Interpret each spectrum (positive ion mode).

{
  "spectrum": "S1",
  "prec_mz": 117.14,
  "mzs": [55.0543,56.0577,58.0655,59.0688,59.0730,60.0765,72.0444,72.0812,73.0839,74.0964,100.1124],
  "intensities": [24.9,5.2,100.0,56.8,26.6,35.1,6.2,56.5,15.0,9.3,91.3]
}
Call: Low-mass fragments fit 100.1124 C6H14N+, 74.0964 C4H12N+, 72.0812 C4H10N+, 58.0655 C3H8N+. Retention time: 15.8 min.

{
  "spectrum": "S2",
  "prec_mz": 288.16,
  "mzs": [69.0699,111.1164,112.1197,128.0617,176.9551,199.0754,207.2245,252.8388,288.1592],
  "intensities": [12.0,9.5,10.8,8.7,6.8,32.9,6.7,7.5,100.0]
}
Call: Low-mass fragments fit 111.1164 C8H15+, 69.0699 C5H9+. Retention time: 16.0 min.

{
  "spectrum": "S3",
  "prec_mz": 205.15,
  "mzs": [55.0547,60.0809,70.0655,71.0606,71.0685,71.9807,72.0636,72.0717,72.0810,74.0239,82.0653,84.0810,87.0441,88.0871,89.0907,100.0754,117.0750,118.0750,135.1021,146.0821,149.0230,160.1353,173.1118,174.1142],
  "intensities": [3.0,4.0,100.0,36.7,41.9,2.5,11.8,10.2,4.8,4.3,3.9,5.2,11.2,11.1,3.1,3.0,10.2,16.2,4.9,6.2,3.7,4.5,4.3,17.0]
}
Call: Low-mass fragments fit 88.0871 C3H10N3+, 84.0810 C5H10N+, 71.0606 C3H7N2+, 70.0655 C4H8N+. Often a marker: 70.0655 (proline immonium); isomers are possible. Retention time: 16.1 min.

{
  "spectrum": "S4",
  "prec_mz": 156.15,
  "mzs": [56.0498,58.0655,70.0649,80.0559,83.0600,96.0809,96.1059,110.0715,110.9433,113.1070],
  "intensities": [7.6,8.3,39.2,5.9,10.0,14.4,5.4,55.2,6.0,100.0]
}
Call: Low-mass fragments fit 113.1070 C6H13N2+, 96.0809 C6H10N+, 83.0600 C4H7N2+, 70.0649 C4H8N+, 58.0655 C3H8N+, 56.0498 C3H6N+. Often a marker: 70.0649 (proline immonium); isomers are possible. Retention time: 16.2 min.

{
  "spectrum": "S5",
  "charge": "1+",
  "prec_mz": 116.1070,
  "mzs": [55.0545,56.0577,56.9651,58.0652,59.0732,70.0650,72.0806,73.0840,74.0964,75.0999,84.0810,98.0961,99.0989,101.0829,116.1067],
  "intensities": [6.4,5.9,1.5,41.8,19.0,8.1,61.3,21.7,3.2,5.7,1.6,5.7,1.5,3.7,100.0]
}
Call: Low-mass fragments fit 98.0961 C6H12N+, 74.0964 C4H12N+, 72.0806 C4H10N+, 70.0650 C4H8N+, 58.0652 C3H8N+, 55.0545 C4H7+. Retention time: 16.3 min.

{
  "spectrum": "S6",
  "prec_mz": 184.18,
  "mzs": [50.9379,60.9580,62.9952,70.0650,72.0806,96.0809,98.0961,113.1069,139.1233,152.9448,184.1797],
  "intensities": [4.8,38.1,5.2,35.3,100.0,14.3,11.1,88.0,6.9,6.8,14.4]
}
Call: Low-mass fragments fit 139.1233 C8H15N2+, 113.1069 C6H13N2+, 98.0961 C6H12N+, 96.0809 C6H10N+, 72.0806 C4H10N+, 70.0650 C4H8N+. Often a marker: 70.0650 (proline immonium); isomers are possible. Retention time: 16.3 min.

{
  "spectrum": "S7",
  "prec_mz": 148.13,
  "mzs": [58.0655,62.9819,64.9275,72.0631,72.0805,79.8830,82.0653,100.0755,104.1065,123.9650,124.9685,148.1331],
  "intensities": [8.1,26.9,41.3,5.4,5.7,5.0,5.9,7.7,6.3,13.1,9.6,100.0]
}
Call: Low-mass fragments fit 72.0805 C4H10N+. Retention time: 16.6 min.

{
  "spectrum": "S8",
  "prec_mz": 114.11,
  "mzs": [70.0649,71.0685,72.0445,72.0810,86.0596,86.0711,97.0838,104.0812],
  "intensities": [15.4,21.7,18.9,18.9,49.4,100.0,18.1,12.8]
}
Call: Unknown. Retention time: 16.6 min.

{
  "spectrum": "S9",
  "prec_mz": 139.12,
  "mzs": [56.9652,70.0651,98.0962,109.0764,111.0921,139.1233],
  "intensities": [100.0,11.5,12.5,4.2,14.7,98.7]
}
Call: Unassigned. Retention time: 16.7 min.

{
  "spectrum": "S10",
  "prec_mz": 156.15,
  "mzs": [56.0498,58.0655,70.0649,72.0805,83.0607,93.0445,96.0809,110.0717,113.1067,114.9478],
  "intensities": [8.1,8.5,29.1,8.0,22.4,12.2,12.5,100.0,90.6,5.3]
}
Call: Low-mass fragments fit 96.0809 C6H10N+, 83.0607 C4H7N2+, 72.0805 C4H10N+, 70.0649 C4H8N+, 58.0655 C3H8N+, 56.0498 C3H6N+. Often a marker: 70.0649 (proline immonium); isomers are possible. Retention time: 16.7 min.

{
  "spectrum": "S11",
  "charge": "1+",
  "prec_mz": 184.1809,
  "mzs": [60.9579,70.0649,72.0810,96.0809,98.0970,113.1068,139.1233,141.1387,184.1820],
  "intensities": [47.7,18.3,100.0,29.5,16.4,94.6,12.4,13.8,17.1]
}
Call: Low-mass fragments fit 141.1387 C8H17N2+, 139.1233 C8H15N2+, 98.0970 C6H12N+, 96.0809 C6H10N+, 72.0810 C4H10N+, 70.0649 C4H8N+. Often a marker: 70.0649 (proline immonium); isomers are possible. Retention time: 16.9 min.

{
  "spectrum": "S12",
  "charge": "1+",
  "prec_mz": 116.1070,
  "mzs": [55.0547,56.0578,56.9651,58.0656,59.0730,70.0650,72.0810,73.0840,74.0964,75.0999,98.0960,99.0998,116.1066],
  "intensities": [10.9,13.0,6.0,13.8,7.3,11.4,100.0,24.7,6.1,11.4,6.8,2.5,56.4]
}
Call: Low-mass fragments fit 98.0960 C6H12N+, 74.0964 C4H12N+, 72.0810 C4H10N+, 70.0650 C4H8N+, 58.0656 C3H8N+, 55.0547 C4H7+. Retention time: 17.0 min.

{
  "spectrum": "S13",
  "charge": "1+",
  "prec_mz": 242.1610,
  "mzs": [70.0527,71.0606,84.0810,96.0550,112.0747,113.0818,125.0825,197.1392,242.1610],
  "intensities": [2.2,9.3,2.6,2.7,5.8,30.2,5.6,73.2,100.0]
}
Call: Low-mass fragments fit 125.0825 C5H9N4+, 113.0818 C4H9N4+, 71.0606 C3H7N2+. Retention time: 17.1 min.

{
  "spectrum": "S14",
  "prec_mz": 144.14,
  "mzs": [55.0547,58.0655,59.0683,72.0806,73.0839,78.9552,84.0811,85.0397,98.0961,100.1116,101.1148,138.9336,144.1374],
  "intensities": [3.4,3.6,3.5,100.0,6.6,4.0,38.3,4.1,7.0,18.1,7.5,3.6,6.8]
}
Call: Low-mass fragments fit 84.0811 C5H10N+, 72.0806 C4H10N+. Often a marker: 84.0811 (lysine or pipecolate immonium); isomers are possible. Retention time: 17.2 min.

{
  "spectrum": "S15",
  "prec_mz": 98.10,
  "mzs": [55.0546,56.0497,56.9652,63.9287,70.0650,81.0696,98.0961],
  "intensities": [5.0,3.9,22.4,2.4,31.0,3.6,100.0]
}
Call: Not annotated. Retention time: 17.2 min.

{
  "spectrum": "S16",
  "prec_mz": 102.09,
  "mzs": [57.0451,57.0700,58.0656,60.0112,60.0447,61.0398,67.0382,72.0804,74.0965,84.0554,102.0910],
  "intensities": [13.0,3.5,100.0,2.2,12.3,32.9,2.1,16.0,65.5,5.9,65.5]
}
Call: Low-mass fragments fit 74.0965 C4H12N+, 72.0804 C4H10N+, 60.0447 C2H6NO+, 58.0656 C3H8N+, 57.0451 C2H5N2+. Retention time: 17.2 min.

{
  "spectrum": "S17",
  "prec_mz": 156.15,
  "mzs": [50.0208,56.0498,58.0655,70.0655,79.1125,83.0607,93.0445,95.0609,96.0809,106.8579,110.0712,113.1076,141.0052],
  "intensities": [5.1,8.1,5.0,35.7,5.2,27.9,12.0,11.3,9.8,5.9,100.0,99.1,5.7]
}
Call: Low-mass fragments fit 113.1076 C6H13N2+, 96.0809 C6H10N+, 83.0607 C4H7N2+, 70.0655 C4H8N+, 56.0498 C3H6N+. Often a marker: 70.0655 (proline immonium); isomers are possible. Retention time: 17.3 min.

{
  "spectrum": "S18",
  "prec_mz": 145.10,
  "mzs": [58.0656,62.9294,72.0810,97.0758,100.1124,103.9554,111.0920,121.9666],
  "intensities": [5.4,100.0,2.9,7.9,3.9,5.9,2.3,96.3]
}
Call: No annotation. Retention time: 17.5 min.

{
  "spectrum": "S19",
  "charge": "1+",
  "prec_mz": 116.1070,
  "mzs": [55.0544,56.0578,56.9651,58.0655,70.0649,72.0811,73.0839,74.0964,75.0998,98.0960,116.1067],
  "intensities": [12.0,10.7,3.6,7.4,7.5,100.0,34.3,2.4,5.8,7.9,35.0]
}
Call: Low-mass fragments fit 98.0960 C6H12N+, 72.0811 C4H10N+, 70.0649 C4H8N+, 58.0655 C3H8N+, 55.0544 C4H7+. Retention time: 17.6 min.

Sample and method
Organism or sample type: Homo sapiens
Instrument: Q Exactive
Material: urine
Smoking: NonSmoker
Clinical group: resistant hypertension patients
Method: pHILIC, Q Exactive, positive mode MS/MS
Extract: chloroform/methanol/water (1:3:1)
Dataset: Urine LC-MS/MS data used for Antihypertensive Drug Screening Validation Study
